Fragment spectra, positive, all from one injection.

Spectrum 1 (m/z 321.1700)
dominant [> 50 %]:
321.1684 [C18H25O5+ (precursor)]
intermediate [15–50 %]:
303.1585 [C18H23O4+]	131.0701 [C6H11O3+]	257.1532 [C17H21O2+]	285.1481 [C18H21O3+]	303.1226	107.0854 [C8H11+]	119.0853 [C9H11+]	95.0854 [C7H11+]	81.0699 [C6H9+]	171.1164 [C13H15+]	133.1008	173.0958 [C12H13O+]	275.1638 [C17H23O3+]	121.1010	105.0698 [C8H9+]	263.1252	109.0646 [C7H9O+]
Assignment: Ion formula probably C18H25O5+. Confidence 0.87. Retention time: 337 s.

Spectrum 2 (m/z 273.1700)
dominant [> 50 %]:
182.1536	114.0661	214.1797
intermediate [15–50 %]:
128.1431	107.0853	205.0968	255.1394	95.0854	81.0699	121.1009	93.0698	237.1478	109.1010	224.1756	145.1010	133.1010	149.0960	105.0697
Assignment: Mass differences fit 2 H2O to 237.1478. Small ions: 128.1431 C8H18N+, 114.0661 C4H8N3O+, 109.1010 C8H13+, 107.0853 C8H11+, 95.0854 C7H11+, 93.0698 C7H9+, 81.0699 C6H9+. Retention time: 338 s.

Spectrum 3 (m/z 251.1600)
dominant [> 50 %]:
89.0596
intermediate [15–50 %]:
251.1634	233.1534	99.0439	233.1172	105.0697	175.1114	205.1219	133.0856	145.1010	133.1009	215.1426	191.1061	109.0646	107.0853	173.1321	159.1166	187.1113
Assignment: Small ions: 99.0439 C5H7O2+, 89.0596 C4H9O2+. Commonly read as 89.0596 (polyethylene glycol unit), though other structures fit. Retention time: 338 s.

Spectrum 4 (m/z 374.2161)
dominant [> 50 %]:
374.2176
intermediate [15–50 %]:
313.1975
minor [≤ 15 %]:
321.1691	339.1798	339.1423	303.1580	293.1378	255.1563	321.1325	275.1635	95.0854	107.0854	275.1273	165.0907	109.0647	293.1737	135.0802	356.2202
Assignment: Mass differences fit H2O + NH3 to 339.1798. Small ions: 165.0907 C10H13O2+, 135.0802 C9H11O+, 109.0647 C7H9O+, 107.0854 C8H11+, 95.0854 C7H11+. Retention time: 339 s.

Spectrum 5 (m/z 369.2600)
dominant [> 50 %]:
102.0548 [C4H8NO2+]	117.0908 [C6H13O2+]	309.2260 [C15H33O6+]
intermediate [15–50 %]:
175.1326 [C9H19O3+]
minor [≤ 15 %]:
115.0751 [C6H11O2+]	352.2327 [C16H34NO7+]	107.0853 [C8H11+]	109.0646 [C7H9O+]	123.0802 [C8H11O+]	93.0697 [C7H9+]	333.1683	233.1735 [C12H25O4+]	119.0853 [C9H11+]	334.1712	95.0854 [C7H11+]	133.1009	145.1010	95.0490 [C6H7O+]
Assignment: C16H37N2O7+; most likely C16H33NO7 as [M+NH4]+. No structure assigned. Confidence 0.82. Retention time: 340 s.

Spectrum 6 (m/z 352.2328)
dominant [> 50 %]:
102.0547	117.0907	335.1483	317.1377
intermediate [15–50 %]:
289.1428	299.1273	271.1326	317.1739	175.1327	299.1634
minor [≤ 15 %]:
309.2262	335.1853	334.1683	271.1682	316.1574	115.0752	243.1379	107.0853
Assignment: Ion formula probably C16H34NO7+. This ion alone may not settle the call. Much of the strong signal is not assigned to this ion. Retention time: 342 s.

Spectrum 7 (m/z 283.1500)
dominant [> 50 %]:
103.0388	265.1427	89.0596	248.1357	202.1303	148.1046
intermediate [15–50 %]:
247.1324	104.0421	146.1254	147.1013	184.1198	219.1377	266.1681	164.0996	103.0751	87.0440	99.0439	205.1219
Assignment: Small ions: 147.1013 C7H15O3+, 103.0751 C5H11O2+, 103.0388 C4H7O3+, 99.0439 C5H7O2+, 89.0596 C4H9O2+, 87.0440 C4H7O2+. Commonly read as 89.0596 (polyethylene glycol unit), though other structures fit. Retention time: 345 s.

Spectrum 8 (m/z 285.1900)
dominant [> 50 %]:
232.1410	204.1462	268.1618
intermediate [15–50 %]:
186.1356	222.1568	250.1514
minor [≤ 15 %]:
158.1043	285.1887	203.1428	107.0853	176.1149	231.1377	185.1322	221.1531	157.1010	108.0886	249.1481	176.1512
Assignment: Small ions: 107.0853 C8H11+. Retention time: 349 s.

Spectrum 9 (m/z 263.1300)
dominant [> 50 %]:
263.1273 [C15H19O4+ (precursor)]	199.1113 [C14H15O+]	245.1169 [C15H17O3+]	181.1008 [C14H13+]	227.1062 [C15H15O2+]
intermediate [15–50 %]:
217.1222 [C14H17O2+]	245.0802	245.1532	171.1164 [C13H15+]	124.0754	149.0958 [C10H13O+]	203.1059 [C13H15O2+]	157.1008 [C12H13+]	147.0801 [C10H11O+]	143.0852 [C11H11+]	217.1573	185.0957 [C13H13O+]	175.1114 [C12H15O+]
Assignment: Ion formula probably C15H19O4+. Confidence 0.80. Retention time: 352 s.

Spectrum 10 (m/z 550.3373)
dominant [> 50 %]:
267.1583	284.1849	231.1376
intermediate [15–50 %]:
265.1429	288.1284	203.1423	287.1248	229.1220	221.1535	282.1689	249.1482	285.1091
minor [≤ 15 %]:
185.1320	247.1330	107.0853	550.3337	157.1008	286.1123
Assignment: Small ions: 157.1008 C12H13+, 107.0853 C8H11+. Retention time: 358 s.

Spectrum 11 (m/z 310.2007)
dominant [> 50 %]:
310.2010 [C17H28NO4+ (precursor)]	101.0596 [C5H9O2+]
intermediate [15–50 %]:
133.0857	89.0596	275.1273	293.1375	229.1220 [C15H17O2+]	247.1326 [C15H19O3+]
minor [≤ 15 %]:
257.1168	292.1571	275.1628 [C17H23O3+]	257.1530 [C17H21O2+]	293.1736 [C17H25O4+]	103.0388 [C4H7O3+]	275.0912	187.1117	103.0752 [C5H11O2+]	169.1223 [C10H17O2+]
Assignment: C17H28NO4+; most likely C17H24O4 as [M+NH4]+. No structure assigned. Confidence 0.90. Retention time: 360 s.

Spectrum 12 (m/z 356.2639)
dominant [> 50 %]:
89.0596 [C4H9O2+ from *CCOCCO]
intermediate [15–50 %]:
133.0856	339.2372 [C16H35O7+]	145.1220 [C8H17O2+ from *CCOCCOCCCC]
minor [≤ 15 %]:
101.0959 [C6H13O+ from *CCOCCCC]	177.1118 [C8H17O4+ from *CCOCCOCCOCCO]	189.1481 [C10H21O3+ from *CCOCCOCCOCCCC]	283.1741 [C12H27O7+ from *OCCOCCOCCOCCOCCOCCO]	83.0855 [C6H11+]	321.1685	117.0908
Assignment: Likely CCCCOCCOCCOCCOCCOCCOCCO (C16H34O7, [M+NH4]+). Class: Organooxygen compounds. Confidence 0.70. Retention time: 361 s.
Chance of each structure for C16H34O7 [M+NH4]+: CCCCOCCOCCOCCOCCOCCOCCO (70%); CC(C)COCCOCCOCCOCCOCCOCCO (3%); not listed (27%)

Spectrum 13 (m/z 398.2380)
dominant [> 50 %]:
131.0701 [C6H11O3+]
intermediate [15–50 %]:
103.0752 [C5H11O2+]
minor [≤ 15 %]:
363.1803	345.1695	115.0752 [C6H11O2+]	189.1119 [C9H17O4+]	103.0388 [C4H7O3+]	363.1418	317.1742	299.1632	117.0908 [C6H13O2+]	327.1587	117.0545 [C5H9O3+]	381.1513	317.1376	381.1919	345.1320	97.0647 [C6H9O+]
Assignment: Ion formula probably C17H36NO9+. Confidence 0.65. Retention time: 362 s.

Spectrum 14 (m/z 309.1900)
dominant [> 50 %]:
103.0388 [C4H7O3+]	103.0751 [C5H11O2+]
intermediate [15–50 %]:
89.0596 [C4H9O2+]	291.1584	101.0959 [C6H13O+]
minor [≤ 15 %]:
87.0439 [C4H7O2+]	273.1481	245.1532	145.1218 [C8H17O2+]	109.0646 [C7H9O+]	107.0853 [C8H11+]	119.0852 [C9H11+]	95.0854 [C7H11+]	133.0856	81.0699 [C6H9+]	145.1009	159.1164	85.0647 [C5H9O+]
Assignment: Ion formula probably C14H29O7+. Confidence 0.55. Retention time: 362 s.
Chance of each structure for C14H28O7 [M+H]+: 2-[2-[2-[2-(2-butoxyethoxy)ethoxy]ethoxy]ethoxy]acetic acid, CCCCOCCOCCOCCOCCOCC(=O)O (37%); not listed (63%)

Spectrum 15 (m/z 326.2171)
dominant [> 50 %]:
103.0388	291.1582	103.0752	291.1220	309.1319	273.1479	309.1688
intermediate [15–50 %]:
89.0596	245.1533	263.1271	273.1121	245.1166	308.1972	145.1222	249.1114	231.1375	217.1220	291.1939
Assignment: Small ions: 145.1222 C8H17O2+, 103.0752 C5H11O2+, 103.0388 C4H7O3+, 89.0596 C4H9O2+. Commonly read as 89.0596 (polyethylene glycol unit), though other structures fit. Retention time: 365 s.
